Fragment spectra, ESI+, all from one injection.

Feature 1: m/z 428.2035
Major [> 15 %]: m/z 86.0964 [C5H12N+], 104.1069 [C5H14NO+], 184.0732 [C5H15NO4P+]
Minor [≤ 15 %]: m/z 75.8906, 124.9993 [C2H6O4P+], 170.9361, 189.1139, 251.8783, 298.9278, 410.1927 [C17H33NO8P+ (loss of H2O)]
Interpretation: Likely the lipid LPC 9:1;O2 (C17H34NO9P, [M+H]+). Estimated probability 0.77. RT 2.6 min.

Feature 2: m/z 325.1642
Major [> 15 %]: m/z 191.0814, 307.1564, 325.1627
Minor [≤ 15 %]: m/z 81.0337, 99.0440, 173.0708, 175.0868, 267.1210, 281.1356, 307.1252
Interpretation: Likely metal adduct ion. Estimated probability 0.65. RT 2.4 min.

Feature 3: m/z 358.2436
Major [> 15 %]: m/z 89.0597 [C4H9O2+], 103.0753 [C5H11O2+ (piece *CCOCCOC)], 133.0859 [C6H13O3+], 147.1015 [C7H15O3+ (piece *CCOCCOCCOC)], 341.2169 [C15H33O8+ (loss of NH3)]
Minor [≤ 15 %]: m/z 177.1122 [C8H17O4+], 297.1908
Interpretation: [M+NH4]+ of C15H32O8, probably COCCOCCOCCOCCOCCOCCOCCO. Likely class: Organooxygen compounds. Estimated probability 0.76. RT 2.6 min.
Candidates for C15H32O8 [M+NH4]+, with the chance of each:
COCCOCCOCCOCCOCCOCCOCCO: 0.76
something else: 0.24

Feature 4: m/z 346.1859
Major [> 15 %]: m/z 85.0284 [C4H5O2+], 107.0492 [C7H7O+], 149.0963 [C10H13O+]
Minor [≤ 15 %]: m/z 86.0965, 92.9245, 127.0386 [C6H7O3+], 143.1177, 145.0505 [C6H9O4+], 173.0590 [C11H9O2+], 215.1057 [C14H15O2+], 215.1398, 215.7613, 247.1314, 265.1432 [C15H21O4+ (loss of CH7NO3)], 283.1548 [C15H23O5+ (loss of CH5NO2)]
Interpretation: Tentatively Rhododendrin, CC(CCc1ccc(O)cc1)OC1OC(CO)C(O)C(O)C1O or a related isomer (C16H24O7, [M+NH4]+). Estimated probability 0.58. RT 2.5 min.
Candidates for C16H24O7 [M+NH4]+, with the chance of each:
Rhododendrin, CC(CCc1ccc(O)cc1)OC1OC(CO)C(O)C(O)C1O: 0.58
CC(O)CCc1ccc(OC2OC(CO)C(O)C(O)C2O)cc1: 0.12
something else: 0.30

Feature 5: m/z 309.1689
Major [> 15 %]: m/z 111.0441 [C6H7O2+], 145.1012 [C11H13+], 147.0804 [C10H11O+], 155.0701 [C8H11O3+], 159.0806 [C11H11O+], 159.1168 [C12H15+], 175.0753 [C11H11O2+], 187.1116 [C13H15O+], 229.1225 [C15H17O2+ (loss of C2H8O3)], 247.1319 [C15H19O3+ (loss of C2H6O2)], 309.1687 [C17H25O5+ (precursor)]
Minor [≤ 15 %]: m/z 93.0699 [C7H9+], 95.0492 [C6H7O+], 105.0697 [C8H9+], 107.0856 [C8H11+], 109.0647 [C7H9O+], 119.0855 [C9H11+], 121.0648 [C8H9O+], 131.0856 [C10H11+], 133.0650 [C9H9O+], 135.0804 [C9H11O+], 143.0850 [C11H11+], 145.0649 [C10H9O+], 157.1013 [C12H13+], 158.0726, 161.0957 [C11H13O+], 163.0754 [C10H11O2+], 172.0880, 173.0959 [C12H13O+], 173.1328 [C13H17+], 183.1169 [C14H15+], 189.0907 [C12H13O2+], 196.0885, 201.1272 [C14H17O+], 211.1113 [C15H15O+ (loss of C2H10O4)], 291.1587 [C17H23O4+ (loss of H2O)]
Interpretation: C17H25O5+; most likely C17H24O5 as [M+H]+. No structure assigned. Estimated probability 0.81. RT 2.6 min.

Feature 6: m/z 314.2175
Major [> 15 %]: m/z 89.0597 [C4H9O2+], 103.0753 [C5H11O2+ (piece *CCOCCOC)], 133.0859 [C6H13O3+], 147.1015 [C7H15O3+ (piece *CCOCCOCCOC)], 297.1903 [C13H29O7+ (loss of NH3)]
Minor [≤ 15 %]: m/z 177.1116
Interpretation: [M+NH4]+ of C13H28O7, probably hexaethylene glycol monomethyl ether, COCCOCCOCCOCCOCCOCCO. Likely class: Organooxygen compounds. Estimated probability 0.80. RT 2.4 min.
Candidates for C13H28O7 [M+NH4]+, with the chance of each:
hexaethylene glycol monomethyl ether, COCCOCCOCCOCCOCCOCCO: 0.80
something else: 0.20

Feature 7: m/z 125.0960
Major [> 15 %]: m/z 83.0492 [C5H7O+ (loss of C3H6)], 107.0855 [C8H11+ (loss of H2O)], 111.0440, 125.0960 [C8H13O+ (precursor)]
Minor [≤ 15 %]: m/z 79.0544 [C6H7+ (loss of C2H6O)], 81.0700 [C6H9+ (loss of C2H4O)], 83.0856 [C6H11+ (loss of C2H2O)], 91.0542 [C7H7+ (loss of CH6O)], 93.0335, 97.0648 [C6H9O+ (loss of C2H4)], 97.1011 [C7H13+ (loss of CO)], 105.0699, 109.0648 [C7H9O+ (loss of CH4)]
Interpretation: C8H13O+; most likely C8H12O as [M+H]+. No structure assigned. Estimated probability 0.79. RT 2.3 min.
Candidates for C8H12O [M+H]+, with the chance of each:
2,4-dimethylcyclohex-2-en-1-one, CC1=CC(C)CCC1=O: 0.03
3,4-dimethylcyclohex-2-en-1-one, CC1=CC(=O)CCC1C: 0.03
1-(5-methylcyclopenten-1-yl)ethanone, CC(=O)C1=CCCC1C: 0.03
2,3-Dimethyl-2-cyclohexen-1-one, CC1=C(C)C(=O)CCC1: 0.03
something else: 0.88

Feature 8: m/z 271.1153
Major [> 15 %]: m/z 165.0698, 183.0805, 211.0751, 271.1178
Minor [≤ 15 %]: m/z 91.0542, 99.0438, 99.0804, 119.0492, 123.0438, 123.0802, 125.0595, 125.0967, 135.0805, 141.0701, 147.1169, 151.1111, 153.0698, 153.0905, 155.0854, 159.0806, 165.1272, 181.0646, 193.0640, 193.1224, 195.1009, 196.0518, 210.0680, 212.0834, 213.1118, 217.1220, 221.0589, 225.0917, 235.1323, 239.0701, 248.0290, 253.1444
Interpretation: Low-mass fragments fit 155.0854 C12H11+, 147.1169 C11H15+, 141.0701 C11H9+, 135.0805 C9H11O+, 99.0804 C6H11O+, 99.0438 C5H7O2+, 91.0542 C7H7+. Commonly read as 91.0542 (benzyl or tropylium), though other structures fit. RT 2.6 min.

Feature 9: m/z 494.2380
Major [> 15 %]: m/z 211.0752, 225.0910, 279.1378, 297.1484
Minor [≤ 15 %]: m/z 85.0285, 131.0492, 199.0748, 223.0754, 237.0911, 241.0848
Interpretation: C25H36NO9+; most likely C25H32O9 as [M+NH4]+. No structure assigned. Some main peaks are unassigned, so the spectrum may be mixed. RT 2.7 min.

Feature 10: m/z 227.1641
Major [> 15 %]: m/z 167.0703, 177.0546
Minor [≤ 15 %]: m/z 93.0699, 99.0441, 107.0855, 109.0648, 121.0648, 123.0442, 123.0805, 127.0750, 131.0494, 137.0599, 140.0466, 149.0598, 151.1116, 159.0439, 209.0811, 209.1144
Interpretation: Ion formula C13H23O3+; adduct and structure open. This scan alone may not settle the call. Some main peaks are unassigned, so the spectrum may be mixed. RT 2.6 min.

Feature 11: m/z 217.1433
Major [> 15 %]: m/z 79.0544 [C6H7+], 81.0700 [C6H9+], 83.0856 [C6H11+], 97.1012 [C7H13+], 107.0855 [C8H11+], 125.0960 [C8H13O+ (loss of C3H8O3)], 217.1433 [C11H21O4+ (precursor)]
Minor [≤ 15 %]: m/z 83.0492 [C5H7O+], 143.1064 [C8H15O2+ (loss of C3H6O2)], 155.0701
Interpretation: Tentatively the lipid MG 8:0;O (C11H22O5, [M+H-H2O]+). Estimated probability 0.71. RT 2.7 min.

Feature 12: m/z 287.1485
Major [> 15 %]: m/z 107.0491 [C7H7O+], 135.0802 [C9H11O+], 163.0754, 167.0702 [C9H11O3+], 195.1014 [C11H15O3+ (loss of C3H8O3)], 213.1123 [C11H17O4+ (loss of C3H6O2)]
Minor [≤ 15 %]: m/z 79.0543, 105.0697, 193.0857 [C11H13O3+ (loss of C3H10O3)], 211.0963 [C11H15O4+ (loss of C3H8O2)]
Interpretation: [M+H]+ of C14H22O6; best candidate, uncertain: COc1cc(CCCO)cc(OC)c1OC(CO)CO. Likely class: Benzene and substituted derivatives. Estimated probability 0.67. RT 2.6 min.
Candidates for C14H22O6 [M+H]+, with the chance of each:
COc1cc(CCCO)cc(OC)c1OC(CO)CO: 0.67
something else: 0.33

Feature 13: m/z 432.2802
Major [> 15 %]: m/z 89.0597 [C4H9O2+ (piece *CCOCCO)], 133.0858 [C6H13O3+ (piece *CCOCCOCCO)], 415.2534 [C18H39O10+ (loss of NH3)]
Minor [≤ 15 %]: m/z 87.0441 [C4H7O2+], 177.1120 [C8H17O4+ (piece *CCOCCOCCOCCO)]
Interpretation: [M+NH4]+ of C18H38O10, probably Nonaethylene glycol, OCCOCCOCCOCCOCCOCCOCCOCCOCCO. Likely class: Organooxygen compounds. Estimated probability 0.88. RT 2.6 min.
Candidates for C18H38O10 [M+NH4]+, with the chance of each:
Nonaethylene glycol, OCCOCCOCCOCCOCCOCCOCCOCCOCCO: 0.88
something else: 0.12

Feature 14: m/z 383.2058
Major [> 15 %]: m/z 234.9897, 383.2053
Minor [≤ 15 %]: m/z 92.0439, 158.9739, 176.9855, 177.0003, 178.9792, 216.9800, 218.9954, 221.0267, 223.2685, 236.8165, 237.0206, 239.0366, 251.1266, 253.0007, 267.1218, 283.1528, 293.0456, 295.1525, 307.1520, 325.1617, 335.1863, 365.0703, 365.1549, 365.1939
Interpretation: C18H32NaO7+; most likely C18H32O7 as [M+Na]+. No structure assigned. RT 2.5 min.

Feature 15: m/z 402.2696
Major [> 15 %]: m/z 89.0597 [C4H9O2+], 103.0753 [C5H11O2+ (piece *CCOCCOC)], 133.0859 [C6H13O3+], 147.1015 [C7H15O3+ (piece *CCOCCOCCOC)], 385.2439 [C17H37O9+ (loss of NH3)]
Minor [≤ 15 %]: m/z 87.0442, 177.1122 [C8H17O4+], 341.2170
Interpretation: [M+NH4]+ of C17H36O9, probably COCCOCCOCCOCCOCCOCCOCCOCCO. Likely class: Organooxygen compounds. Estimated probability 0.77. RT 2.7 min.
Candidates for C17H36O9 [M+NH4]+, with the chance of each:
COCCOCCOCCOCCOCCOCCOCCOCCO: 0.77
something else: 0.23

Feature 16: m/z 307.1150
Major [> 15 %]: m/z 232.0704 [C11H13NaO4+•], 307.1150 [C14H20NaO6+ (precursor)]
Minor [≤ 15 %]: m/z 83.0493 [C5H7O+], 87.0441 [C4H7O2+], 93.0694 [C7H9+], 95.0489 [C6H7O+], 99.0439 [C5H7O2+], 101.0596 [C5H9O2+], 107.0853 [C8H11+], 109.0645 [C7H9O+], 111.0804 [C7H11O+], 121.0648 [C8H9O+], 121.1009 [C9H13+], 123.0800 [C8H11O+], 135.0806 [C9H11O+], 145.1008 [C11H13+], 163.1120 [C11H15O+], 167.1051 [C8H16NaO2+], 175.1122 [C12H15O+], 191.1057 [C12H15O2+], 205.1204 [C11H18NaO2+], 233.0452, 249.1096 [C12H18NaO4+ (loss of C2H2O2)], 289.1422, 289.1800, 292.3223
Interpretation: Ion formula probably C14H20NaO6+. Estimated probability 0.54. RT 2.6 min.
Candidates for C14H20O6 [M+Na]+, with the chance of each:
COc1cc(C=CCO)cc(OC)c1OC(CO)CO: 0.21
COC(=O)C12C=CC3(OO1)C(C)(C)CCC(O)C3(C)O2: 0.04
something else: 0.75

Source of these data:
Source given for the study: Homo sapiens
Acquired on: Q Exactive
Preparation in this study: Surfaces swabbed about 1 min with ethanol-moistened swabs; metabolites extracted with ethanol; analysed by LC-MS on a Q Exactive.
Material: surface swab
Extract: ethanol
Setting: house
Data set: Homechem LCMS data
Repository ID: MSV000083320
